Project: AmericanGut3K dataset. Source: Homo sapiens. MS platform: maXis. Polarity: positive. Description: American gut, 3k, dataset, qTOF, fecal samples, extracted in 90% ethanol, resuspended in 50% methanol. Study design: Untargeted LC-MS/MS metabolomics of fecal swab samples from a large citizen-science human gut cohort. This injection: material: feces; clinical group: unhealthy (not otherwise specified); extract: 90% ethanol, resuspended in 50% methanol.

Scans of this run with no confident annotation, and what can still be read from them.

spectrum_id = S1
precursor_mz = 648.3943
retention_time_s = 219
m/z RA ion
89.059 40 C4H9O2+
133.086 78 C6H13O3+
177.112 100 C8H17O4+
199.126 23
221.141 47 C13H19NO2+•
265.165 30 C12H25O6+
637.373 28
637.887 30
645.876 19
646.375 29
//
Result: Best ion formula, uncertain: C32H58NO12+. Estimated probability 0.82.

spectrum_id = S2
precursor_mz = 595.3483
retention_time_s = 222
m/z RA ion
216.151 9 C15H20O+•
271.143 10 C16H19N2O2+
343.167 14
345.178 53 C14H25N4O6+
346.175 9 C18H24N3O4+
470.263 56 C26H36N3O5+
471.273 27 C28H39O6+
497.264 13 C28H37N2O6+
593.338 38
595.349 100 precursor
//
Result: Best ion formula, uncertain: C33H47N4O6+. Estimated probability 0.58.

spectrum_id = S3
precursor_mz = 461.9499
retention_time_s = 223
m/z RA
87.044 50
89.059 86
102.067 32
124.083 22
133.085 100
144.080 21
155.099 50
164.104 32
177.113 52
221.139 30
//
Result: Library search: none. No formula scored well. Fragments with one fitting formula: 144.080 C10H10N+, 89.059 C4H9O2+, 87.044 C4H7O2+. Possible markers: 89.059 (polyethylene glycol unit).

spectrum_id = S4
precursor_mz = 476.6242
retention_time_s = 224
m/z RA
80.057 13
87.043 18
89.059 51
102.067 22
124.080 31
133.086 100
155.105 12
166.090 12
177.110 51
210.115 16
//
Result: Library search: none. No formula scored well. Fragments with one fitting formula: 133.086 C6H13O3+, 89.059 C4H9O2+. Possible markers: 133.086 (polyethylene glycol unit), 89.059 (polyethylene glycol unit).

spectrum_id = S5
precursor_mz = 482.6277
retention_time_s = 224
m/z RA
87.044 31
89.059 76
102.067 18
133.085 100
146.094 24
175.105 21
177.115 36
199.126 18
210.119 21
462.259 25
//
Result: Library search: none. No formula scored well. Fragments with one fitting formula: 89.059 C4H9O2+, 87.044 C4H7O2+. Possible markers: 89.059 (polyethylene glycol unit).

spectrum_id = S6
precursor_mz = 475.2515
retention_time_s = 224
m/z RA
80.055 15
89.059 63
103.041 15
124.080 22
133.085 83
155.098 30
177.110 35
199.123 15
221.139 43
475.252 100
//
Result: Best ion formula, uncertain: C21H40NaO10+. This ion alone may not settle the call.

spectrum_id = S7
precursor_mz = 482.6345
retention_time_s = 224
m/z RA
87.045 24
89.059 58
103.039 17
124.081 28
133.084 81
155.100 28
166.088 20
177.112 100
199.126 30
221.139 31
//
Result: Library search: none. No formula scored well. Fragments with one fitting formula: 103.039 C4H7O3+, 89.059 C4H9O2+, 87.045 C4H7O2+. Possible markers: 89.059 (polyethylene glycol unit).

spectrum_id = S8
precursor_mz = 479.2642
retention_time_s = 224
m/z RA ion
80.054 46
87.044 26 C4H7O2+
89.060 100 C4H9O2+
102.067 19
124.083 24
133.085 79 C6H13O3+
146.096 22
155.098 28
177.111 55 C8H17O4+
461.255 25 C26H37O7+
//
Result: C26H39O8+; most likely C26H38O8 as [M+H]+. No structure assigned. This scan alone may not settle the call. Estimated probability 0.83.

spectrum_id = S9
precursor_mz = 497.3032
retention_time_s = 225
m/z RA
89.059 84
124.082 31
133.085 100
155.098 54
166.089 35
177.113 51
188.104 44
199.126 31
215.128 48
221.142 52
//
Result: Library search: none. No formula scored well. Fragments with one fitting formula: 89.059 C4H9O2+. Possible markers: 89.059 (polyethylene glycol unit).

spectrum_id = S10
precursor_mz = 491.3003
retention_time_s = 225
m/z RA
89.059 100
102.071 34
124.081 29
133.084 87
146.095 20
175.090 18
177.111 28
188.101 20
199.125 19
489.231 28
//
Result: Best ion formula, uncertain: C28H43O7+. This scan alone may not settle the call. Much of the strong signal is not assigned to this ion.

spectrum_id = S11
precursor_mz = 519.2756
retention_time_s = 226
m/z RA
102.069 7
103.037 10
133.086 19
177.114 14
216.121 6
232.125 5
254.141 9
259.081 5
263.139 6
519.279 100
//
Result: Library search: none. No formula scored well. Fragments with one fitting formula: 133.086 C6H13O3+. Possible markers: 133.086 (polyethylene glycol unit).

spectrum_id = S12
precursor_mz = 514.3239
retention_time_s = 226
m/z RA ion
80.055 25
89.060 53 C4H9O2+
102.069 29
124.077 23
133.086 50 C6H13O3+
177.111 30 C8H17O4+
215.128 100 C11H19O4+
479.285 28 C23H43O10+
497.290 23
514.323 48 precursor
//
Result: C23H48NO11+; most likely C23H44O11 as [M+NH4]+. No structure assigned. This scan alone may not settle the call. Estimated probability 0.78.
Structure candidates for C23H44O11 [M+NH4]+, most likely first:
  0.15 O=C(O)CCCCCCCC(=O)OCCOCCOCCOCCOCCOCCOCCO (in silico)
  0.85 none of these

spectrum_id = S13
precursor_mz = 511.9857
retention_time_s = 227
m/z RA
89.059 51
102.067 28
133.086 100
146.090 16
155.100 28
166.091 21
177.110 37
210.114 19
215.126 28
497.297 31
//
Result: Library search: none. No formula scored well. Fragments with one fitting formula: 133.086 C6H13O3+, 89.059 C4H9O2+. Possible markers: 133.086 (polyethylene glycol unit), 89.059 (polyethylene glycol unit).

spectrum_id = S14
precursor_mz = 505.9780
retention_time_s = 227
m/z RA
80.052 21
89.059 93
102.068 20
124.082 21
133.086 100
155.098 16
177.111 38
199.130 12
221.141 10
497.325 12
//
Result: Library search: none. No formula scored well. Fragments with one fitting formula: 89.059 C4H9O2+. Possible markers: 89.059 (polyethylene glycol unit).

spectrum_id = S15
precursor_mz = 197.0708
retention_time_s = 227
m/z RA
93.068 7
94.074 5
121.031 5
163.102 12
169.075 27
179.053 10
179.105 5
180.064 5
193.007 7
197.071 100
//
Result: Best ion formula, uncertain: C12H9N2O+.
